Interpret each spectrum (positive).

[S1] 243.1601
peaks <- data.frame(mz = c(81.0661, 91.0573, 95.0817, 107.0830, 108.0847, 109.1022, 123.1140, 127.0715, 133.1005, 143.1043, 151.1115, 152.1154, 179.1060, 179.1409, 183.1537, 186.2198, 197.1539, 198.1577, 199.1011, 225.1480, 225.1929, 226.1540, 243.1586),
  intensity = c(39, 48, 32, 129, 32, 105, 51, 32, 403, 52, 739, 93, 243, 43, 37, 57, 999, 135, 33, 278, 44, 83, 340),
  ion = c(NA, NA, NA, NA, NA, "C8H13+", NA, NA, "C10H13+", NA, "C10H15O+ (loss of C3H8O3)", NA, "C11H15O2+ (loss of C2H8O2)", NA, NA, NA, "C12H21O2+ (loss of CH2O2)", NA, NA, "C13H21O3+ (loss of H2O)", NA, NA, "precursor"))
Best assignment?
Ion C13H23O4+, likely [M+H]+ of C13H22O4; structure open. Observed at 315 s.
Candidates for C13H22O4 [M+H]+, with the chance of each: 2-(1-ethoxy-1-oxopropan-2-yl)oct-2-enoic acid, CCCCCC=C(C(=O)O)C(C)C(=O)OCC (0.19); something else (0.81)

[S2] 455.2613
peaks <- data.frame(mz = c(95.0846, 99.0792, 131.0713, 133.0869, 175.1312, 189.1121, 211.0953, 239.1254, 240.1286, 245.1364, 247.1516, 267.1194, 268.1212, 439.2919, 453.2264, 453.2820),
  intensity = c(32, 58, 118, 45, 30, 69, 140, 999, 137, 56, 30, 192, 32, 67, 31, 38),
  ion = c(NA, "C6H11O+", "C6H11O3+", "C6H13O3+", NA, "C9H17O4+", NA, "C11H20NaO4+", NA, NA, NA, "C12H20NaO5+", NA, NA, NA, NA))
What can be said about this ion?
Ion formula probably C22H40NaO8+. A better scan would help confirm this. Observed at 275 s.

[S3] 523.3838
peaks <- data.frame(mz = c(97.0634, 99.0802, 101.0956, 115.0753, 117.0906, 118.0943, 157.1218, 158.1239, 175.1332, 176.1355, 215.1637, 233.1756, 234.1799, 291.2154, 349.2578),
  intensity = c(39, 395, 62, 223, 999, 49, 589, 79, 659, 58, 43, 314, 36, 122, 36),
  ion = c(NA, "C6H11O+", "C6H13O+", "C6H11O2+", "C6H13O2+", NA, "C9H17O2+", NA, "C9H19O3+", NA, "C12H23O3+", "C12H25O4+", NA, "C15H31O5+", NA))
Which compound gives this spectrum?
Ion C27H55O9+, likely [M+H]+ of C27H54O9; structure open. Observed at 502 s.

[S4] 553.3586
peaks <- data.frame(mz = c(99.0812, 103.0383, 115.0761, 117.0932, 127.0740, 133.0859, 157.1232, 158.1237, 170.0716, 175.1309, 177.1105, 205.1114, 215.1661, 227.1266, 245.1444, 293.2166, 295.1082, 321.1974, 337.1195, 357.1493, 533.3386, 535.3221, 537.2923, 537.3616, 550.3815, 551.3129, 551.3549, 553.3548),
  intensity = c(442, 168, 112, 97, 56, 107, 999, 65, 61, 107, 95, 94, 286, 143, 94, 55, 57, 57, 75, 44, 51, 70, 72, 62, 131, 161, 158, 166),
  ion = c("C6H11O+", "C4H7O3+", "C6H11O2+", NA, "C7H11O2+", "C6H13O3+", "C9H17O2+", NA, NA, NA, NA, NA, NA, "C12H19O4+", NA, NA, NA, NA, NA, NA, NA, NA, NA, NA, NA, NA, NA, "precursor"))
Annotation?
Ion C27H53O11+, likely [M+H]+ of C27H52O11; structure open. A better scan would help confirm this. Observed at 327 s.

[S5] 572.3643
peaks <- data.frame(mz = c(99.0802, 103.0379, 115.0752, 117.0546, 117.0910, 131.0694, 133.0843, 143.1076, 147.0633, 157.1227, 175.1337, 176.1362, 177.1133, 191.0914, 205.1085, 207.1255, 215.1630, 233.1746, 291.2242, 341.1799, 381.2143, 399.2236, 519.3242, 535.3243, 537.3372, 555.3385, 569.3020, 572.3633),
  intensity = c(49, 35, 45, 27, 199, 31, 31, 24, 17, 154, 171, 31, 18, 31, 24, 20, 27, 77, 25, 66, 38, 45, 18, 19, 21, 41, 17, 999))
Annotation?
Losses from the precursor: NH3 to 555.3385. Fragments with one fitting formula: 157.1227 C9H17O2+, 143.1076 C8H15O2+, 117.0546 C5H9O3+, 103.0379 C4H7O3+. Formula: undetermined. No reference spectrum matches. Observed at 274 s.

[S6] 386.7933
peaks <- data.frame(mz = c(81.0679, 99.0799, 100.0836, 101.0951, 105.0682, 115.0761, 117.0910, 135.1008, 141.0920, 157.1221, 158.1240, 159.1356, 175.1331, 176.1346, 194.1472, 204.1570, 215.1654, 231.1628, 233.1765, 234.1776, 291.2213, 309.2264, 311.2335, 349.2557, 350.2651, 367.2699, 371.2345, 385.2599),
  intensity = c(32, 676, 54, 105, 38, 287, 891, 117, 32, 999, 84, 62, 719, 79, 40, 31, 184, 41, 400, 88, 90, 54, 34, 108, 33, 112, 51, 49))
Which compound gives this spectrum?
Fragments with one fitting formula: 135.1008 C6H15O3+, 115.0761 C6H11O2+. Formula: undetermined. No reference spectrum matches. Observed at 436 s.

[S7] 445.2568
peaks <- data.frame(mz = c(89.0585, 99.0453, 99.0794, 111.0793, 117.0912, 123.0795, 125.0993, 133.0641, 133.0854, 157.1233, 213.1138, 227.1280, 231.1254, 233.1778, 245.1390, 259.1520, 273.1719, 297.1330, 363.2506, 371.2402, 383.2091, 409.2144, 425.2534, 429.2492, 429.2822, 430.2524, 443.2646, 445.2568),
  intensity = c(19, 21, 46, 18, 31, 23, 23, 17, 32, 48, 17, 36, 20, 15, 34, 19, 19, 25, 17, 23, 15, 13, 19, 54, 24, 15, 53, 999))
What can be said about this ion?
Fragments with one fitting formula: 157.1233 C9H17O2+, 89.0585 C4H9O2+. Often a marker: 89.0585 (polyethylene glycol unit); isomers are possible. Formula: undetermined. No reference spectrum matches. Observed at 317 s.

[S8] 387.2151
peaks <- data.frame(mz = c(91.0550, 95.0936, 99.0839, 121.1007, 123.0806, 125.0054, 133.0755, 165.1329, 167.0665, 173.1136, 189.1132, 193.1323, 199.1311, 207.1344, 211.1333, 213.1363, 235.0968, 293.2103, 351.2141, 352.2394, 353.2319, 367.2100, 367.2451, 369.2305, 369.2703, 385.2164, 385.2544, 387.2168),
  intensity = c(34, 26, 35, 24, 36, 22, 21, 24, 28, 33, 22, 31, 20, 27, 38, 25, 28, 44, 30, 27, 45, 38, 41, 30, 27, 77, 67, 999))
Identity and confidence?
Losses from the precursor: HF to 367.2100. Fragments with one fitting formula: 133.0755 C8H9N2+, 121.1007 C9H13+, 91.0550 C7H7+. Often a marker: 91.0550 (benzyl or tropylium); isomers are possible. Formula: undetermined. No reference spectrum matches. Observed at 293 s.

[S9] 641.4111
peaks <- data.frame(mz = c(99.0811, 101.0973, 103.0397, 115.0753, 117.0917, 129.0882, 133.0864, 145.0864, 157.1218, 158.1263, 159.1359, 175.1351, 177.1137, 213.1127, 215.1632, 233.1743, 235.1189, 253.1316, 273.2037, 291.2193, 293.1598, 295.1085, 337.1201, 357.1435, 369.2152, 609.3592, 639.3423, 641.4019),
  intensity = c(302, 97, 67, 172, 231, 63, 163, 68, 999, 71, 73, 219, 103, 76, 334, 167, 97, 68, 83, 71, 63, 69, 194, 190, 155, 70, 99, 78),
  ion = c("C6H11O+", NA, "C4H7O3+", "C6H11O2+", "C6H13O2+", NA, "C6H13O3+", "C7H13O3+", "C9H17O2+", NA, NA, NA, NA, "C11H17O4+", "C12H23O3+", "C12H25O4+", "C10H19O6+", NA, "C15H29O4+", NA, "C13H25O7+", NA, NA, NA, NA, NA, NA, NA))
Best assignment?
Ion formula probably C31H61O13+. Observed at 330 s.
Candidates for C31H60O13 [M+H]+, with the chance of each: CCCCCCC(=O)OCCOCCOCCOCCOCCOCCOCCOCCOCCOCCOC(=O)CCC (0.05); CCCCCC(=O)OCCOCCOCCOCCOCC(O)COCCOCCOCCOCCOC(=O)CCCCC (0.05); something else (0.90)

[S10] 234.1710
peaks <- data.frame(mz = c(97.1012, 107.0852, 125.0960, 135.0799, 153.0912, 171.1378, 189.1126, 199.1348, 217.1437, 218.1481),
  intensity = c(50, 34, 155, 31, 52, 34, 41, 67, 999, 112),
  ion = c("C7H13+", NA, "C8H13O+", NA, "C9H13O2+ (loss of C2H11NO2)", NA, "C9H17O4+ (loss of C2H7N)", NA, "C11H21O4+ (loss of NH3)", NA))
Best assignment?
[M+NH4]+ of C11H20O4; best candidate, uncertain: azelaic acid monoethyl ester, CCOC(=O)CCCCCCCC(=O)O. Observed at 272 s.
Candidates for C11H20O4 [M+NH4]+, with the chance of each: azelaic acid monoethyl ester, CCOC(=O)CCCCCCCC(=O)O (0.68); something else (0.32)

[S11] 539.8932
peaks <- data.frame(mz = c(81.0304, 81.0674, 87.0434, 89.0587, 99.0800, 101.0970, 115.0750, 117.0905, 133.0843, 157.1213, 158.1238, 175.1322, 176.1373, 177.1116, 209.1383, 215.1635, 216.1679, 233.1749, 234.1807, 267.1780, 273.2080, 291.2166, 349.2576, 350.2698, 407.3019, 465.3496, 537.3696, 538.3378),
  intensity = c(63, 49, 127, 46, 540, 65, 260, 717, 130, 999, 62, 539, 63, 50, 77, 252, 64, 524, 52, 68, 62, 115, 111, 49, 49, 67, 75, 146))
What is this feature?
Fragments with one fitting formula: 101.0970 C6H13O+, 87.0434 C4H7O2+. Formula: undetermined. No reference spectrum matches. Observed at 470 s.

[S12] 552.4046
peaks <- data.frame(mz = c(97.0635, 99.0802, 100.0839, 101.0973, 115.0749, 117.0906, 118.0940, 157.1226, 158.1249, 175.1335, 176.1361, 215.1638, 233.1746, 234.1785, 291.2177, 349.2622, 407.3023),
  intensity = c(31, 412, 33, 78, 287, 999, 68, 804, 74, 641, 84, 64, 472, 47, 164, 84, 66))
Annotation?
Formula candidates: C35H54NO4+ (score 0.54, explains 79%). If C35H54NO4+: main product ions: 233.1746 C12H25O4+, 215.1638 C12H23O3+, 175.1335 C9H19O3+, 157.1226 C9H17O2+, 117.0906 C6H13O2+, 115.0749 C6H11O2+, 99.0802 C6H11O+. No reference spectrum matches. Observed at 517 s.

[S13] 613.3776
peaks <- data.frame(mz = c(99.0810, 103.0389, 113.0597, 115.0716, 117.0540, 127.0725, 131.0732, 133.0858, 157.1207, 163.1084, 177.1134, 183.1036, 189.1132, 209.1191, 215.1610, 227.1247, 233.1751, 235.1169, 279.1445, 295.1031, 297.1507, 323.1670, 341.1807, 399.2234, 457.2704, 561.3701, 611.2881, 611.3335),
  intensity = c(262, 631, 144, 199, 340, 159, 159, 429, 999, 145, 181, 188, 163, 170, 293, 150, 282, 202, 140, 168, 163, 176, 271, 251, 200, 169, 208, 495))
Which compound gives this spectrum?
Ion formula probably C29H57O13+. A better scan would help confirm this. Observed at 295 s.

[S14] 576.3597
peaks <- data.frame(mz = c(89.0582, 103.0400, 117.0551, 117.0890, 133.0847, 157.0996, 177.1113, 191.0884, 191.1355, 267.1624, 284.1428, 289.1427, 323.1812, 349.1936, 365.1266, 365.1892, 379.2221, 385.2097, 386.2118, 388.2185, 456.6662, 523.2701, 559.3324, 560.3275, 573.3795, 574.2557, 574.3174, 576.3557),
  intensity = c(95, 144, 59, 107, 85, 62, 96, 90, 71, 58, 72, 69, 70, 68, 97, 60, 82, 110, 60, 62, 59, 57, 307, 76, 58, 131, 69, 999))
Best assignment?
Losses from the precursor: NH3 to 559.3324. Fragments with one fitting formula: 117.0551 C5H9O3+. Formula: undetermined. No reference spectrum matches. Observed at 217 s.

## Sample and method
MS platform: maXis
Run type: blank
Dataset: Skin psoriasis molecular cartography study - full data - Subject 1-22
Tags: Skin, Psoriasis
